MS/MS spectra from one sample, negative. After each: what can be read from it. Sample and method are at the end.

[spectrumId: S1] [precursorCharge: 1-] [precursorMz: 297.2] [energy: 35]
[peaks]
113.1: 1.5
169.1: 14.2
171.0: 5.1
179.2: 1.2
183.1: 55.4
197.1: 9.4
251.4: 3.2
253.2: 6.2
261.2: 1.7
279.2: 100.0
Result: Tentative composition C18H33O3-. The call may need more than this one scan. Eluted at 5419 s.

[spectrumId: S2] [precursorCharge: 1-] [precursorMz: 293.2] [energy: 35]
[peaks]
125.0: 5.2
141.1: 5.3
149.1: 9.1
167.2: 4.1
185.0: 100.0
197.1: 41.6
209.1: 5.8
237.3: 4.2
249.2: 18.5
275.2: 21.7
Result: Tentative composition C18H29O3-. The call may need more than this one scan. Eluted at 5479 s.

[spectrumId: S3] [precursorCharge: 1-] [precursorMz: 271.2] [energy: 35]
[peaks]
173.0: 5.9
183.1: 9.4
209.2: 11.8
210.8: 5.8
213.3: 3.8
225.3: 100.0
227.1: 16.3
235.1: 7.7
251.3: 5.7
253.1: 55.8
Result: Tentative composition C16H31O3-. The call may need more than this one scan. Eluted at 5787 s.

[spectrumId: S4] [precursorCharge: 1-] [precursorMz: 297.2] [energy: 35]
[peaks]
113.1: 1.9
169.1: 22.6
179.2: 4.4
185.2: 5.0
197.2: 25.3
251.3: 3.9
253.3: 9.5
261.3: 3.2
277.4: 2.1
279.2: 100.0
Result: Tentative composition C18H33O3-. The call may need more than this one scan. Eluted at 5393 s.

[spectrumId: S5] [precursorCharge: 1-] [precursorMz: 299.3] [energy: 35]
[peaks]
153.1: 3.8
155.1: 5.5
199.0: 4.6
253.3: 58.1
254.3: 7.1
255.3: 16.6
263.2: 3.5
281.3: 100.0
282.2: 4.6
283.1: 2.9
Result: Tentative composition C18H35O3-. The call may need more than this one scan. Eluted at 5703 s.

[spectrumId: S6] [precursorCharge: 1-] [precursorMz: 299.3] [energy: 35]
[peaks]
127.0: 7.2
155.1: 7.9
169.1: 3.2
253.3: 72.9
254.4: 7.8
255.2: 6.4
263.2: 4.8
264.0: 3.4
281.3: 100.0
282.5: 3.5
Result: Tentative composition C18H35O3-. The call may need more than this one scan. Eluted at 5762 s.

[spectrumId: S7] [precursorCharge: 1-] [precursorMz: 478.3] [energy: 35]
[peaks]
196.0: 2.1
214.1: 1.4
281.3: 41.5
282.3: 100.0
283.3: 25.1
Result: Tentative composition C23H45NO7P-. The call may need more than this one scan. (p = 0.69). Eluted at 5288 s.

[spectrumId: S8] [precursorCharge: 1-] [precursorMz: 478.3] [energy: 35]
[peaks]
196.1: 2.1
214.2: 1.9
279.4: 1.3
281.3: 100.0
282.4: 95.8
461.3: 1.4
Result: Tentative composition C23H45NO7P-. The call may need more than this one scan. Eluted at 5271 s.

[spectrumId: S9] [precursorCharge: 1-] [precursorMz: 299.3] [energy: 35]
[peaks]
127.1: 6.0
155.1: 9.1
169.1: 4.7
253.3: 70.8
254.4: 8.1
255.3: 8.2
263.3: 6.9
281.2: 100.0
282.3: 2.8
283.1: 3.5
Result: Tentative composition C18H35O3-. The call may need more than this one scan. Eluted at 5764 s.

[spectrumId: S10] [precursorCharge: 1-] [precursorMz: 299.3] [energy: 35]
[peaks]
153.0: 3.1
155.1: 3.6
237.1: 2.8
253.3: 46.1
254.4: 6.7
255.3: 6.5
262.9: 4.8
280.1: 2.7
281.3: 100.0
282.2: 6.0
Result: Tentative composition C18H35O3-. The call may need more than this one scan. Eluted at 5701 s.

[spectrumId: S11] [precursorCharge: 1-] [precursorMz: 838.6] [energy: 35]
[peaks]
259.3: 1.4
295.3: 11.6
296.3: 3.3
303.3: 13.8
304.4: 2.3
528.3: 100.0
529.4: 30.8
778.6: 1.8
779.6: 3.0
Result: Tentative composition C46H81NO10P-. Eluted at 5248 s.

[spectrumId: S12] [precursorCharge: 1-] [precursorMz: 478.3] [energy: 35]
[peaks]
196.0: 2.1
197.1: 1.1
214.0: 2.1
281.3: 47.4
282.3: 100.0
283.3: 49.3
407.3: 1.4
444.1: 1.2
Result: Tentative composition C23H45NO7P-. The call may need more than this one scan. Eluted at 5284 s.

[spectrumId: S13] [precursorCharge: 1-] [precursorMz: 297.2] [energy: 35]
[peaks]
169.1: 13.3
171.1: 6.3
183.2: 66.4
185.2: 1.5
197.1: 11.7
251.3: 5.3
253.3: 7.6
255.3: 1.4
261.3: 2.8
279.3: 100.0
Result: Tentative composition C18H33O3-. The call may need more than this one scan. Eluted at 5422 s.

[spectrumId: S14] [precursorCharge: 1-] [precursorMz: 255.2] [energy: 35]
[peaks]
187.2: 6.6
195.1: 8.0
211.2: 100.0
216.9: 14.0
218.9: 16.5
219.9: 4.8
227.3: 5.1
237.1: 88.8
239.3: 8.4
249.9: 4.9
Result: Tentative composition C16H31O2-. The call may need more than this one scan. Eluted at 5677 s.

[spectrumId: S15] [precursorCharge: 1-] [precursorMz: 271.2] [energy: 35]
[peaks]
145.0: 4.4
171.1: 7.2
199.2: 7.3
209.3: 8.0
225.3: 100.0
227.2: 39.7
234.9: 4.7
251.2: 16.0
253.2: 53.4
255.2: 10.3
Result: Tentative composition C16H31O3-. The call may need more than this one scan. Eluted at 5802 s.

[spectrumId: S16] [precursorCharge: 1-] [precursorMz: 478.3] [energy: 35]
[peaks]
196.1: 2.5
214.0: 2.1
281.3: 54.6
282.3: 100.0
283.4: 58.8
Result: Tentative composition C23H45NO7P-. The call may need more than this one scan. Eluted at 5287 s.

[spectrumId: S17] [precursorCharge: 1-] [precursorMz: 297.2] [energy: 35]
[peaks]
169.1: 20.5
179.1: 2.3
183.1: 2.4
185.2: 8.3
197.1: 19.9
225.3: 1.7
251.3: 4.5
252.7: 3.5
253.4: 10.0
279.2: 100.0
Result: Tentative composition C18H33O3-. The call may need more than this one scan. Eluted at 5390 s.

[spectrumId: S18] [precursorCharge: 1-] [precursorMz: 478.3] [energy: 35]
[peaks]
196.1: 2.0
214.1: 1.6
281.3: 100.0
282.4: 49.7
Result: Tentative composition C23H45NO7P-. The call may need more than this one scan. Eluted at 5272 s.

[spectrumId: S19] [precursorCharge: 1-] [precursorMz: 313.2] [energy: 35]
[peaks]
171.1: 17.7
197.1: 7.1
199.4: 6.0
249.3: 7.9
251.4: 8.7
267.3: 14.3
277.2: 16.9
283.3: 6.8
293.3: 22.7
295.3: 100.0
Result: Tentative composition C18H33O4-. The call may need more than this one scan. Eluted at 5251 s.

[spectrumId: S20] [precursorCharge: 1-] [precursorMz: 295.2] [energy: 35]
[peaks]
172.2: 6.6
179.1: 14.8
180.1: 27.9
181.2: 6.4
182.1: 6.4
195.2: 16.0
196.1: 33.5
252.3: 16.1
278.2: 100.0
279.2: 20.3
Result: Tentative composition C18H31O3-. The call may need more than this one scan. Eluted at 5239 s.

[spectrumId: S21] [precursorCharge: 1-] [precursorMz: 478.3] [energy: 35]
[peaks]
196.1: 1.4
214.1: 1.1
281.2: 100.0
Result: Tentative composition C23H45NO7P-. The call may need more than this one scan. (p = 0.60). Eluted at 5267 s.

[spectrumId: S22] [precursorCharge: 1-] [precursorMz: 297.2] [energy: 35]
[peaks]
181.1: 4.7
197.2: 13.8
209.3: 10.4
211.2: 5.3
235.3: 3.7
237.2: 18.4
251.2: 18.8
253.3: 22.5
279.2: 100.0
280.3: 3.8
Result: Tentative composition C18H33O3-. The call may need more than this one scan. Eluted at 5362 s.

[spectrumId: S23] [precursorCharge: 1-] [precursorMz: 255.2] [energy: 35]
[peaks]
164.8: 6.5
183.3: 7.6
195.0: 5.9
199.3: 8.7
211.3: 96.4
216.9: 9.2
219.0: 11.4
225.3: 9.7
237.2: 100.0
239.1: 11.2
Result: Tentative composition C16H31O2-. The call may need more than this one scan. Eluted at 5665 s.

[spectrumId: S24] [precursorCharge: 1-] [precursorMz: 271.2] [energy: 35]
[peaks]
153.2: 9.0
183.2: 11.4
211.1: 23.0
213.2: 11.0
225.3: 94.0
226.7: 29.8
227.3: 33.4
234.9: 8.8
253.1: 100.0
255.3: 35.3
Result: Tentative composition C16H31O3-. The call may need more than this one scan. Eluted at 5827 s.

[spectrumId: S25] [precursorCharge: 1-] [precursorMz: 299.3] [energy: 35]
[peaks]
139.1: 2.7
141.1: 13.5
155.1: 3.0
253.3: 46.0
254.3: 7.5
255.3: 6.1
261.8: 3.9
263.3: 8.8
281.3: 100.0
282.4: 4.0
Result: Tentative composition C18H35O3-. The call may need more than this one scan. Eluted at 5727 s.

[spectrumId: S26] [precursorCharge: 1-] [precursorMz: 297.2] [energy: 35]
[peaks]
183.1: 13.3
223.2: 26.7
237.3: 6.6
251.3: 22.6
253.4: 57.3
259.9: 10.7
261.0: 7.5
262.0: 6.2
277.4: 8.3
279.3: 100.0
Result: Tentative composition C18H33O3-. The call may need more than this one scan. Eluted at 5657 s.

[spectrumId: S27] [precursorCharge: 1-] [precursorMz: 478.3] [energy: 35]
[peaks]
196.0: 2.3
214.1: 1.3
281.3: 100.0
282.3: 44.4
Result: Tentative composition C23H45NO7P-. The call may need more than this one scan. Eluted at 5275 s.

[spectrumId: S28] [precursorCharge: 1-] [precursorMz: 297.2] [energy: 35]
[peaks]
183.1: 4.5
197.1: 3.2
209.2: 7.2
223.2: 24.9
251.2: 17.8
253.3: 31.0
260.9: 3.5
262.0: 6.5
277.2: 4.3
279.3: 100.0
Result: Tentative composition C18H33O3-. The call may need more than this one scan. Eluted at 5662 s.

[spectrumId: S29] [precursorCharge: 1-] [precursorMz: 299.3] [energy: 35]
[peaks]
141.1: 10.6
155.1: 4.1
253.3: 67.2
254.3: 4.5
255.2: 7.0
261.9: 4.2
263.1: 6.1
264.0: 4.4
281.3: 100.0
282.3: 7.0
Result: Tentative composition C18H35O3-. The call may need more than this one scan. Eluted at 5729 s.

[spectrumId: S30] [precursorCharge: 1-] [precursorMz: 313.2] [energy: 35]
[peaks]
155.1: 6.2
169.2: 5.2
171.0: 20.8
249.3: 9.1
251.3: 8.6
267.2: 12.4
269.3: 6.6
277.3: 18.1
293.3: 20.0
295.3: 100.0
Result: Tentative composition C18H33O4-. The call may need more than this one scan. Eluted at 5244 s.

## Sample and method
Listed for the study as a whole: food metagenome, blank sample
Instrument: LTQ-FT (Thermo Fisher Scientific)
Sample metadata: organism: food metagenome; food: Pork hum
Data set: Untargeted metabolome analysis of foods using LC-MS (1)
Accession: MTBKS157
